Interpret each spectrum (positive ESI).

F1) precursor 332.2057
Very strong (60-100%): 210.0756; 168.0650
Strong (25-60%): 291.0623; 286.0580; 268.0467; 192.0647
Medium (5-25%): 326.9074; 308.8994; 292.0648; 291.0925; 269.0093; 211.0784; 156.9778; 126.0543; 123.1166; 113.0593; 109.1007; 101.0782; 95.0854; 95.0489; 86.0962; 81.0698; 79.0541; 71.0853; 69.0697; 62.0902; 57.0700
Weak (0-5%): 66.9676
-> Best ion formula, uncertain: C16H30NO6+. This scan alone may not settle the call. RT = 0.6 min

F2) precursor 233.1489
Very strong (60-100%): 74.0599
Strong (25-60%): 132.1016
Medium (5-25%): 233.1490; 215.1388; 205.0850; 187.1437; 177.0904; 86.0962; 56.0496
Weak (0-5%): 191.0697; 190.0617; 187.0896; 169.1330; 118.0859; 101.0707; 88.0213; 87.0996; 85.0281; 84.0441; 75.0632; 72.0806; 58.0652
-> Ion C10H21N2O4+, likely [M+H]+ of C10H20N2O4; structure open. Class: Carboxylic acids and derivatives. (p = 0.97). RT = 0.6 min.
Peaks:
- 233.1490: C10H21N2O4+ (precursor)
- 215.1388: C10H19N2O3+ (loss of H2O)
- 187.1437: C9H19N2O2+ (loss of CH2O2)
- 132.1016: C6H14NO2+
- 86.0962: C5H12N+
- 85.0281: C4H5O2+
- 74.0599: C3H8NO+
- 56.0496: C3H6N+
Structure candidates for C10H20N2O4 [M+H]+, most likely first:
- Threonylleucine, CC(C)CC(NC(=O)C(N)C(C)O)C(=O)O 30%
- Thr-Ile, CCC(C)C(NC(=O)C(N)C(C)O)C(=O)O 10%
- not listed 60%

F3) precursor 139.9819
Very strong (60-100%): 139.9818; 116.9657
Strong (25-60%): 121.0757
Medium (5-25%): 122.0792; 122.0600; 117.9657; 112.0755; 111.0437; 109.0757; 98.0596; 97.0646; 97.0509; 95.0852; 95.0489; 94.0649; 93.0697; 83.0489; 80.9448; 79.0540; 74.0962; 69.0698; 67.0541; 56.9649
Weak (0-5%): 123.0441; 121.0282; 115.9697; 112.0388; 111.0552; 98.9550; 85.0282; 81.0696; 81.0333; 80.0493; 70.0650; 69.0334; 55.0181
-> Not annotated. RT = 0.6 min

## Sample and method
Species: Alternaria
MS platform: Q Exactive
Preparation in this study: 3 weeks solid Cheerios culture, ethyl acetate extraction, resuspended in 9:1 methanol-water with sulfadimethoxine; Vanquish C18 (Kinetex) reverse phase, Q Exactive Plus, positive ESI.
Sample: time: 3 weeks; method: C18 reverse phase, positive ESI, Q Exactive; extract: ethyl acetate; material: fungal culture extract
Data set: Chemical and Genetic Fungal Diversity
Tags: LCMS, ALTERNARIA
